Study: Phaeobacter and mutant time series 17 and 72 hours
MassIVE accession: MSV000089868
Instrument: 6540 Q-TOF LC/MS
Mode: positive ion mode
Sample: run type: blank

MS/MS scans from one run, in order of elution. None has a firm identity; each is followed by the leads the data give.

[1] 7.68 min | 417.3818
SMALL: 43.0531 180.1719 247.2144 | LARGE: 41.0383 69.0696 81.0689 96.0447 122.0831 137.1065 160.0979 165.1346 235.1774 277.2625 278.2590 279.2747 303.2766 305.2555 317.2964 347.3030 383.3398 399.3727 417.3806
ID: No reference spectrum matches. No confident formula. Neutral losses: H2O to 399.3727. Fragments with one fitting formula: 137.1065 C8H13N2+, 96.0447 C5H6NO+, 69.0696 C5H9+, 43.0531 C3H7+, 41.0383 C3H5+.

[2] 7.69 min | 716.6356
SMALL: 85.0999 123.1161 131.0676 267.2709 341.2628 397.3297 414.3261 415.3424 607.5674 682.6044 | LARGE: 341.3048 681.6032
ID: Tentatively CCCCCCCCCCCCCCCCCC(=O)OCC(O)COCC(CO)OC(=O)CCCCCCCCCCCCCCCCC or a related isomer (C42H82O7, [M+NH4]+). Class: Glycerolipids. (p = 0.52).
Peak formulas, by exact mass: 681.6032: C42H81O6+ (loss of H2O + NH3) | 415.3424: C24H47O5+ | 341.3048: C21H41O3+ | 123.1161: C9H15+
Structure candidates for C42H82O7 [M+NH4]+, most likely first: CCCCCCCCCCCCCCCCCC(=O)OCC(O)COCC(O)COC(=O)CCCCCCCCCCCCCCCCC: 0.12 | CCCCCCCCCCCCCCCCCC(=O)OCC(COCC(O)CO)OC(=O)CCCCCCCCCCCCCCCCC: 0.07 | CCCCCCCCCCCCCCCCCC(=O)OC(CO)COCC(CO)OC(=O)CCCCCCCCCCCCCCCCC: 0.06 | CCCCCCCCCCCCCCCCCC(=O)OCC(O)COCC(CO)OC(=O)CCCCCCCCCCCCCCCCC: 0.04 | CCCCCCCCCCCCCCCCCC(=O)OCC(COC(=O)CCCCCCCCCCCCCCCCC)OCC(O)CO (in silico): 0.03 | other: 0.68

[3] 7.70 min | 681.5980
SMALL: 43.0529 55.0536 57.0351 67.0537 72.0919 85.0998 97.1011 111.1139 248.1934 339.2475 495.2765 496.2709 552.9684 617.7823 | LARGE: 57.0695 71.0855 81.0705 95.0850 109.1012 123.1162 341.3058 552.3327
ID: Ion formula probably C42H81O6+. (p = 0.80).
Peak formulas, by exact mass: 341.3058: C21H41O3+ | 123.1162: C9H15+ | 109.1012: C8H13+ | 97.1011: C7H13+ | 95.0850: C7H11+ | 81.0705: C6H9+ | 71.0855: C5H11+ | 67.0537: C5H7+ | 57.0695: C4H9+ | 55.0536: C4H7+

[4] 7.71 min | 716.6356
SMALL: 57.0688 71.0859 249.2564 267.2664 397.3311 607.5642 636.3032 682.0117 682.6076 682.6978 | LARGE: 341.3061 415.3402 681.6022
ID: Tentatively CCCCCCCCCCCCCCCCCC(=O)OCC(O)COCC(CO)OC(=O)CCCCCCCCCCCCCCCCC or a related isomer (C42H82O7, [M+NH4]+). Class: Glycerolipids. (p = 0.52).
Peak formulas, by exact mass: 681.6022: C42H81O6+ (loss of H2O + NH3) | 607.5642: C39H75O4+ | 415.3402: C24H47O5+ | 341.3061: C21H41O3+ | 267.2664: C18H35O+ | 71.0859: C5H11+ | 57.0688: C4H9+
Structure candidates for C42H82O7 [M+NH4]+, most likely first: CCCCCCCCCCCCCCCCCC(=O)OCC(O)COCC(O)COC(=O)CCCCCCCCCCCCCCCCC: 0.12 | CCCCCCCCCCCCCCCCCC(=O)OCC(COCC(O)CO)OC(=O)CCCCCCCCCCCCCCCCC: 0.07 | CCCCCCCCCCCCCCCCCC(=O)OC(CO)COCC(CO)OC(=O)CCCCCCCCCCCCCCCCC: 0.06 | CCCCCCCCCCCCCCCCCC(=O)OCC(O)COCC(CO)OC(=O)CCCCCCCCCCCCCCCCC: 0.04 | CCCCCCCCCCCCCCCCCC(=O)OCC(COC(=O)CCCCCCCCCCCCCCCCC)OCC(O)CO (in silico): 0.03 | other: 0.68

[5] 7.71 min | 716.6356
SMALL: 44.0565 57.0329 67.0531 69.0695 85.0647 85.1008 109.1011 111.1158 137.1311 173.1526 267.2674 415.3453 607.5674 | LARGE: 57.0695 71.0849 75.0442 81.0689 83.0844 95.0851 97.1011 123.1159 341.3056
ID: Tentatively CCCCCCCCCCCCCCCCCC(=O)OCC(O)COCC(CO)OC(=O)CCCCCCCCCCCCCCCCC or a related isomer (C42H82O7, [M+NH4]+). Class: Glycerolipids. (p = 0.52).
Peak formulas, by exact mass: 607.5674: C39H75O4+ | 341.3056: C21H41O3+ | 267.2674: C18H35O+ | 173.1526: C10H21O2+ | 123.1159: C9H15+ | 111.1158: C8H15+ | 109.1011: C8H13+ | 97.1011: C7H13+ | 95.0851: C7H11+ | 85.1008: C6H13+ | 83.0844: C6H11+ | 81.0689: C6H9+ | 75.0442: C3H7O2+ | 71.0849: C5H11+ | 69.0695: C5H9+ | 67.0531: C5H7+ | 57.0695: C4H9+ | 57.0329: C3H5O+
Structure candidates for C42H82O7 [M+NH4]+, most likely first: CCCCCCCCCCCCCCCCCC(=O)OCC(O)COCC(O)COC(=O)CCCCCCCCCCCCCCCCC: 0.09 | CCCCCCCCCCCCCCCCCC(=O)OCC(COCC(O)CO)OC(=O)CCCCCCCCCCCCCCCCC: 0.07 | CCCCCCCCCCCCCCCCCC(=O)OCC(O)COCC(CO)OC(=O)CCCCCCCCCCCCCCCCC: 0.05 | CCCCCCCCCCCCCCCCCC(=O)OC(CO)COCC(CO)OC(=O)CCCCCCCCCCCCCCCCC: 0.03 | other: 0.76

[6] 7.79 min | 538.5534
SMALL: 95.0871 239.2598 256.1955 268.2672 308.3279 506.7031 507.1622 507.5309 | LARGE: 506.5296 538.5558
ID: Ion formula probably C35H72NO2+. (p = 0.81).
Peak formulas, by exact mass: 538.5558: C35H72NO2+ precursor | 506.5296: C34H68NO+ (loss of CH4O)
Structure candidates for C35H71NO2 [M+H]+, most likely first: CCCCCCCCCCC(CCCNC1CCCCC1)(C(CCCCCCC)C(C)C)C(C)(OC)OC: 0.14 | other: 0.86

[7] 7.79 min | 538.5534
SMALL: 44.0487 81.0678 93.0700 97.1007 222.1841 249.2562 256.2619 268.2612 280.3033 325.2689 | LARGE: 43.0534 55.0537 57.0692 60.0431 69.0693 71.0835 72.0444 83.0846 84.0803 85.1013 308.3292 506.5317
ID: Ion formula probably C35H72NO2+. (p = 0.60).
Peak formulas, by exact mass: 506.5317: C34H68NO+ (loss of CH4O) | 308.3292: C21H42N+ | 256.2619: C16H34NO+ | 249.2562: C18H33+ | 97.1007: C7H13+ | 93.0700: C7H9+ | 85.1013: C6H13+ | 83.0846: C6H11+ | 69.0693: C5H9+ | 57.0692: C4H9+ | 55.0537: C4H7+ | 43.0534: C3H7+

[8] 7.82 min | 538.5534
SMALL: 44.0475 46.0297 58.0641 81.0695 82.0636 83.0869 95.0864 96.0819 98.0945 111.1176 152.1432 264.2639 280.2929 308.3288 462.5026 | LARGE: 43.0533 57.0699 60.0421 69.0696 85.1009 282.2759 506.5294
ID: Ion formula probably C35H72NO2+. (p = 0.61).
Peak formulas, by exact mass: 506.5294: C34H68NO+ (loss of CH4O) | 462.5026: C32H64N+ (loss of C3H8O2) | 308.3288: C21H42N+ | 152.1432: C10H18N+ | 111.1176: C8H15+ | 95.0864: C7H11+ | 85.1009: C6H13+ | 81.0695: C6H9+ | 69.0696: C5H9+ | 57.0699: C4H9+ | 43.0533: C3H7+

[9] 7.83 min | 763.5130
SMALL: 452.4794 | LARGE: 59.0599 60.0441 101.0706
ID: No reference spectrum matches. No confident formula. Fragments with one fitting formula: 101.0706 C4H9N2O+, 60.0441 C2H6NO+, 59.0599 C2H7N2+.

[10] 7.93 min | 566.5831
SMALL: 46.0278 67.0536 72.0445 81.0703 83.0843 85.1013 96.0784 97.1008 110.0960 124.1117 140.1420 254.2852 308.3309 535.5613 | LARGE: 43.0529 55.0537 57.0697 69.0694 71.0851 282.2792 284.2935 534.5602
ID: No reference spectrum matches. Tentative formulas, best first: C37H76NO2+ 0.58. If C37H76NO2+: fragments: 534.5602 C36H72NO+, 308.3309 C21H42N+, 284.2935 C18H38NO+, 282.2792 C18H36NO+, 254.2852 C17H36N+, 124.1117 C8H14N+, 110.0960 C7H12N+, 97.1008 C7H13+, 85.1013 C6H13+, 83.0843 C6H11+, 81.0703 C6H9+, 72.0445 C3H6NO+, 71.0851 C5H11+, 69.0694 C5H9+, 67.0536 C5H7+, 57.0697 C4H9+, 55.0537 C4H7+, 46.0278 CH4NO+. Neutral losses: CH4O to 534.5602.

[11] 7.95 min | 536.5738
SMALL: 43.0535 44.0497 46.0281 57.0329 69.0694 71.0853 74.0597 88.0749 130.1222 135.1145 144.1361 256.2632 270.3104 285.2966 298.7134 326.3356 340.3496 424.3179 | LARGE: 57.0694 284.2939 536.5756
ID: Ion C36H74NO+, likely [M+H]+ of C36H73NO; structure open. (p = 0.89).
Peak formulas, by exact mass: 536.5756: C36H74NO+ precursor | 284.2939: C18H38NO+ | 256.2632: C16H34NO+ | 88.0749: C4H10NO+ | 74.0597: C3H8NO+ | 71.0853: C5H11+ | 69.0694: C5H9+ | 57.0694: C4H9+ | 57.0329: C3H5O+ | 46.0281: CH4NO+ | 44.0497: C2H6N+ | 43.0535: C3H7+
Structure candidates for C36H73NO [M+H]+, most likely first: N-octadecyloctadecanamide, CCCCCCCCCCCCCCCCCCNC(=O)CCCCCCCCCCCCCCCCC: 0.45 | CCCCCCCCCCCCCCCCCCNC(=O)CCCCCCCCCCCCCCC(C)C (in silico): 0.04 | other: 0.51

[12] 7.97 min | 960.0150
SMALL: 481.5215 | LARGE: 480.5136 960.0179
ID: Ion C64H131N2O2+, likely [2M+H]+ of C32H65NO; structure open. This ion alone may not settle the call. (p = 0.83).
Peak formulas, by exact mass: 960.0179: C64H131N2O2+ precursor | 480.5136: C32H66NO+

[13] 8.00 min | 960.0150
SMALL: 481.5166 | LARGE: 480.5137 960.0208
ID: Ion C64H131N2O2+, likely [2M+H]+ of C32H65NO; structure open. This ion alone may not settle the call. (p = 0.86).
Peak formulas, by exact mass: 960.0208: C64H131N2O2+ precursor | 480.5137: C32H66NO+

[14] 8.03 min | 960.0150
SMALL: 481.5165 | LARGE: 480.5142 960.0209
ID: Ion C64H131N2O2+, likely [2M+H]+ of C32H65NO; structure open. This ion alone may not settle the call. (p = 0.87).
Peak formulas, by exact mass: 960.0209: C64H131N2O2+ precursor | 480.5142: C32H66NO+

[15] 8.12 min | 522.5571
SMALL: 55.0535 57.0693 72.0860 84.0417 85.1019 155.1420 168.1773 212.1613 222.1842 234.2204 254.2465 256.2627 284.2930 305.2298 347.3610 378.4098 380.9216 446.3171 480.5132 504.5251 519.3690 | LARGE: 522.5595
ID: Ion C35H72NO+, likely [M+H]+ of C35H71NO; structure open. This scan alone may not settle the call. (p = 0.89).
Peak formulas, by exact mass: 522.5595: C35H72NO+ precursor | 480.5132: C32H66NO+ (loss of C3H6) | 378.4098: C26H52N+ | 284.2930: C18H38NO+ | 256.2627: C16H34NO+ | 254.2465: C16H32NO+ | 155.1420: C10H19O+ | 85.1019: C6H13+ | 57.0693: C4H9+ | 55.0535: C4H7+
Structure candidates for C35H71NO [M+H]+, most likely first: N-hexadecyl-N-octadecylformamide, CCCCCCCCCCCCCCCCCCN(C=O)CCCCCCCCCCCCCCCC: 0.17 | N-octadecylheptadecanamide, CCCCCCCCCCCCCCCCCCNC(=O)CCCCCCCCCCCCCCCC: 0.03 | other: 0.80
